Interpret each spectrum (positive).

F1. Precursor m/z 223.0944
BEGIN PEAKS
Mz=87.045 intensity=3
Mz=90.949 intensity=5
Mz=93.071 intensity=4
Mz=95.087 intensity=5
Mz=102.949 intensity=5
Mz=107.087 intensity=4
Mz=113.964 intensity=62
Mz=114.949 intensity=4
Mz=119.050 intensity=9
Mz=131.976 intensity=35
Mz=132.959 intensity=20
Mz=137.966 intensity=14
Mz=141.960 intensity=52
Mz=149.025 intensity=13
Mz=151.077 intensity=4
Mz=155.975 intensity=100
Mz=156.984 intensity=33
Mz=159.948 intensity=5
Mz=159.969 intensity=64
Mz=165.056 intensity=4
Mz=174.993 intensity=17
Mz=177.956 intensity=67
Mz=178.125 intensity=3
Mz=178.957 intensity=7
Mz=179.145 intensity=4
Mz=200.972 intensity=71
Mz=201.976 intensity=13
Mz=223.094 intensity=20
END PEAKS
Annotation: Reads as inorganic or metal-containing ion. Retention time: 4.3 min.

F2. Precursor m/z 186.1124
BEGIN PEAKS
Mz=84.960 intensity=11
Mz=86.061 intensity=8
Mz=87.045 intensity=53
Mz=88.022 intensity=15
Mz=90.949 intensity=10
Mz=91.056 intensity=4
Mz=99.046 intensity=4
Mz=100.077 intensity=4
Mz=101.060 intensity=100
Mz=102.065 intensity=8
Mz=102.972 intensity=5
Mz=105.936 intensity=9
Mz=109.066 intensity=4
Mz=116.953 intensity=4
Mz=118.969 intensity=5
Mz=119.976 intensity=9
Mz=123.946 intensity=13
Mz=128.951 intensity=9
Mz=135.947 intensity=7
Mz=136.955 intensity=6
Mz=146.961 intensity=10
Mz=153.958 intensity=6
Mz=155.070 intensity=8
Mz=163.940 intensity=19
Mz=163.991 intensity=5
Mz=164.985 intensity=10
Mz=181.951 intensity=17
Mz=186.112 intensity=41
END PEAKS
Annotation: Ion formula probably C9H16NO3+. Retention time: 4.3 min.
Annotated peaks: 86.061: C4H8NO+ | 87.045: C4H7O2+ loss of C5H9NO | 100.077: C5H10NO+ loss of C4H6O2 | 101.060: C5H9O2+ loss of C4H7NO | 155.070: C8H11O3+ loss of CH5N | 186.112: C9H16NO3+ (precursor)

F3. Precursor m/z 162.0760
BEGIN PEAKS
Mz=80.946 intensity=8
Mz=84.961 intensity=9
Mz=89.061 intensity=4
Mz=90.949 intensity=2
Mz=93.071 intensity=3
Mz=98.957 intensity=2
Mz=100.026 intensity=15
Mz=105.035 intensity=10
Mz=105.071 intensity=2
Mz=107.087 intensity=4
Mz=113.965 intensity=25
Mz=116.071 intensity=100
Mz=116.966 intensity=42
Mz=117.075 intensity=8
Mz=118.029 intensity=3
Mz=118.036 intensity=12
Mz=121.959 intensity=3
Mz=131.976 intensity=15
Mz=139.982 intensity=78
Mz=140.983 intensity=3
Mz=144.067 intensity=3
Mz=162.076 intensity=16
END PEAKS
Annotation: C6H12NO4+; most likely C6H11NO4 as [M+H]+. No structure assigned. Much of the strong signal is not assigned to this ion. Retention time: 4.3 min.

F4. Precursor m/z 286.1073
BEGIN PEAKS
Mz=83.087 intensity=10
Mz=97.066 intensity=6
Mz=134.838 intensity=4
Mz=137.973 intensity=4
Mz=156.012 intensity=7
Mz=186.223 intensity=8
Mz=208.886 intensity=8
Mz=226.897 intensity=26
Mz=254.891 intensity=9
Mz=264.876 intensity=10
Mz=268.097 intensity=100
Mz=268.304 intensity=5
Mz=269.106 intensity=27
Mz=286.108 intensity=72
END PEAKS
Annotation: C16H16NO4+; most likely C16H15NO4 as [M+H]+. No structure assigned. Retention time: 4.3 min.
Candidates for C16H15NO4 [M+H]+, with the chance of each: 0.36 Coumarin 343, O=C(O)c1cc2cc3c4c(c2oc1=O)CCCN4CCC3 | 0.64 something else
Annotated peaks: 97.066: C6H9O+ | 268.097: C16H14NO3+ loss of H2O | 269.106: C16H15NO3+• | 286.108: C16H16NO4+ (precursor)

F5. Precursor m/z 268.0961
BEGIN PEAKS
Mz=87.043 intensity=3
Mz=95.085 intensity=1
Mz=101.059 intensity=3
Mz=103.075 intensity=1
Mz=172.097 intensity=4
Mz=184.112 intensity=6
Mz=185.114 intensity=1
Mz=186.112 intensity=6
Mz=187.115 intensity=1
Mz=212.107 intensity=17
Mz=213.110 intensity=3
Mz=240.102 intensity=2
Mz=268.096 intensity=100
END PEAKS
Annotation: Ion formula probably C16H14NO3+. Another ion of the same compound would help confirm this. Retention time: 4.3 min.
Annotated peaks: 87.043: C4H7O2+ | 184.112: C13H14N+ loss of C3O3 | 212.107: C14H14NO+ loss of C2O2 | 240.102: C15H14NO2+ loss of CO | 268.096: C16H14NO3+ (precursor)

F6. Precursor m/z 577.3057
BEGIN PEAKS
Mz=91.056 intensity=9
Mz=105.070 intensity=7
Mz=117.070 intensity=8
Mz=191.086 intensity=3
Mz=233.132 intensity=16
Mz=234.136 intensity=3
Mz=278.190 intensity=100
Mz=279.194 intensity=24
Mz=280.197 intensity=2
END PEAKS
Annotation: Fragments with one fitting formula: 117.070 C9H9+, 105.070 C8H9+. No formula scored well. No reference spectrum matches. Retention time: 4.3 min.

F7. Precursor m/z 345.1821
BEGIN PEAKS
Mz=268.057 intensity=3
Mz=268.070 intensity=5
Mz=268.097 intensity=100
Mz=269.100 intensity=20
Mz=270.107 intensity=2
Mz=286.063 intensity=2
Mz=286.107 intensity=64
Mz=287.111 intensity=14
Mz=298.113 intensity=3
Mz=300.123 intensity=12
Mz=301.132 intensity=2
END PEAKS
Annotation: Ion formula probably C19H25N2O4+. Retention time: 4.3 min.
Candidates for C19H21NO4 [M+NH4]+, with the chance of each: 0.12 CCCOC(=O)c1cccc(N2C(=O)C3C4CCC(C4)C3C2=O)c1 | 0.08 CC(C)OC(=O)c1cccc(N2C(=O)C3C4CCC(C4)C3C2=O)c1 | 0.04 CC(C)OC(=O)c1cc2cc3c4c(c2oc1=O)CCCN4CCC3 | 0.76 something else
Annotated peaks: 268.097: C16H14NO3+ loss of C3H11NO | 286.107: C16H16NO4+ loss of C3H9N | 300.123: C17H18NO4+ loss of C2H7N

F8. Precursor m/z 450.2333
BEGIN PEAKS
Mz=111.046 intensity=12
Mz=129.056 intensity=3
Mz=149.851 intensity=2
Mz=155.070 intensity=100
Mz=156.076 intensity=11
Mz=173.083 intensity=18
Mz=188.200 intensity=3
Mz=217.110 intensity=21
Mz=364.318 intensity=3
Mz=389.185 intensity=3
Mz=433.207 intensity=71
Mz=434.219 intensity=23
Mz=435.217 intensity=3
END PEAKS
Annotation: Ion formula probably C20H36NO10+. Retention time: 4.4 min.
Annotated peaks: 155.070: C8H11O3+ | 173.083: C11H11NO+• | 217.110: C13H15NO2+• | 433.207: C20H33O10+ loss of NH3

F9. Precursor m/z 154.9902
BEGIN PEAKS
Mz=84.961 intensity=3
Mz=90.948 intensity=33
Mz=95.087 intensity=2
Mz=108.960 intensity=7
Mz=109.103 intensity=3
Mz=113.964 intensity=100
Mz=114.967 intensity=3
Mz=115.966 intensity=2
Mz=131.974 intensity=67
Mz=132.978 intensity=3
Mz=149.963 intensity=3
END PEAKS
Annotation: Reads as inorganic or metal-containing ion. Retention time: 4.4 min.

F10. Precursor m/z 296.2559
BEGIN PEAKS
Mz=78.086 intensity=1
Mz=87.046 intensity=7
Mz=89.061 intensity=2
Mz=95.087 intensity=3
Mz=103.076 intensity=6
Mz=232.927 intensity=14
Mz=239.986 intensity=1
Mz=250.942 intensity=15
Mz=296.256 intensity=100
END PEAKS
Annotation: Composition C16H35NNaO2+; not identified further. Another ion of the same compound would help confirm this. Retention time: 4.4 min.

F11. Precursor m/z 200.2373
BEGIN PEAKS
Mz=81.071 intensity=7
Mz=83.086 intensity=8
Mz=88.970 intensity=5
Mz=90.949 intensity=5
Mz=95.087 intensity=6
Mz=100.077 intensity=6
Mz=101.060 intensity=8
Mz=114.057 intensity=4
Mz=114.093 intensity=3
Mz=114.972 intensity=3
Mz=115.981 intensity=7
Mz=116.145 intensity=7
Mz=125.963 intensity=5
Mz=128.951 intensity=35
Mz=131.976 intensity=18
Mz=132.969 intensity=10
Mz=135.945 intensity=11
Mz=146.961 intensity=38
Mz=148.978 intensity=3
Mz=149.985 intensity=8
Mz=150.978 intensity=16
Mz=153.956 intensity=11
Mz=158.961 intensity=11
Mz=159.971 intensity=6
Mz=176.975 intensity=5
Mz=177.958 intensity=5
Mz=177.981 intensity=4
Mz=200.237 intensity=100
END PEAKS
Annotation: Ion formula probably C13H30N+. This spectrum alone may not be enough to confirm it. Much of the strong signal is not assigned to this ion. Retention time: 4.4 min.

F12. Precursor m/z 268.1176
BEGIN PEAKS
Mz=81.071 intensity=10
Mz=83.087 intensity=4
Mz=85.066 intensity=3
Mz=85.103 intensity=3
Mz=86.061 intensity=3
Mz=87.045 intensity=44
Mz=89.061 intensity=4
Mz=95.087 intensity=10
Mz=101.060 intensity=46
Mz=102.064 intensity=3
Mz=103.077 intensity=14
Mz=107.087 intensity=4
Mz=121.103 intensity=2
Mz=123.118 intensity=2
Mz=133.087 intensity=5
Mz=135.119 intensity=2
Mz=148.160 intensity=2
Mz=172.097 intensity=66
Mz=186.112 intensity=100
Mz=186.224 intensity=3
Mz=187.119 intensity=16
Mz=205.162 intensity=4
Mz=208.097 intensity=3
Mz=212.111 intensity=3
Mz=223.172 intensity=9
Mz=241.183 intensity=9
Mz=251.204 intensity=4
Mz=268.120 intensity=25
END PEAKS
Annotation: Fragments with one fitting formula: 101.060 C5H9O2+, 87.045 C4H7O2+. No formula scored well. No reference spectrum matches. Retention time: 4.4 min.

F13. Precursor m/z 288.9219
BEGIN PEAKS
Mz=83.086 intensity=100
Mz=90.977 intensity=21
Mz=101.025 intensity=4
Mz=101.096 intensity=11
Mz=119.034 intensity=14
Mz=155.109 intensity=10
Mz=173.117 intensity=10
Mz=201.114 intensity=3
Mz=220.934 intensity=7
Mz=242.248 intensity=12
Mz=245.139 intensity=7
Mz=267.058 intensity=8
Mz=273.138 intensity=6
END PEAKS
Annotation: Reads as inorganic or metal-containing ion. This scan alone may not settle the call. Retention time: 4.4 min.

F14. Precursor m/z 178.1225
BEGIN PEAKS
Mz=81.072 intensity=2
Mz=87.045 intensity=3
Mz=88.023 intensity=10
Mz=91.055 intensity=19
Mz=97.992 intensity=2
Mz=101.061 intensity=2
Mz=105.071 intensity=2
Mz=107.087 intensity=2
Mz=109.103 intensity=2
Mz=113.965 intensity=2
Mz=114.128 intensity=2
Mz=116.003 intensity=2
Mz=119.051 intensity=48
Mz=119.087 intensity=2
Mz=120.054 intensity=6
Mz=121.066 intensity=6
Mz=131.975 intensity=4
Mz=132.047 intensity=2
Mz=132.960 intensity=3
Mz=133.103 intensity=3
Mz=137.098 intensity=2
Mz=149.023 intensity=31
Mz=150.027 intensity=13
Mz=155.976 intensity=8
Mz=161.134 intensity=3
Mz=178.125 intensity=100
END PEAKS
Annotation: Fragments with one fitting formula: 91.055 C7H7+. Possible markers: 91.055 (benzyl or tropylium). No formula scored well. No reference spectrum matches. Retention time: 4.4 min.

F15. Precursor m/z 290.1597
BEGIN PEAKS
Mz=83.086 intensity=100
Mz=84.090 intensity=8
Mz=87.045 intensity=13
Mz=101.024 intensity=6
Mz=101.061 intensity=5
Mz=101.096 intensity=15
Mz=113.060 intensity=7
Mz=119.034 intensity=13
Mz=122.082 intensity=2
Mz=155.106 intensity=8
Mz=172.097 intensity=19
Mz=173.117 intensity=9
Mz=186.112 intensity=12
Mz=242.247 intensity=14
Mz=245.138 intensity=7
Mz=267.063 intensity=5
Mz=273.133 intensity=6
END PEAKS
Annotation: C13H24NO6+; most likely C13H20O6 as [M+NH4]+. No structure assigned. Retention time: 4.5 min.
Annotated peaks: 83.086: C6H11+ | 87.045: C4H7O2+ | 101.024: C4H5O3+ | 101.096: C6H13O+ | 113.060: C6H9O2+ | 119.034: C4H7O4+ | 155.106: C9H15O2+ | 172.097: C8H14NO3+ | 173.117: C9H17O3+ | 186.112: C9H16NO3+

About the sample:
Mass spectrometer: Q-Exactive
Sample metadata: method: Q-Exactive LC-MS/MS; run type: pooled QC
Project: 3D-Maize I
MassIVE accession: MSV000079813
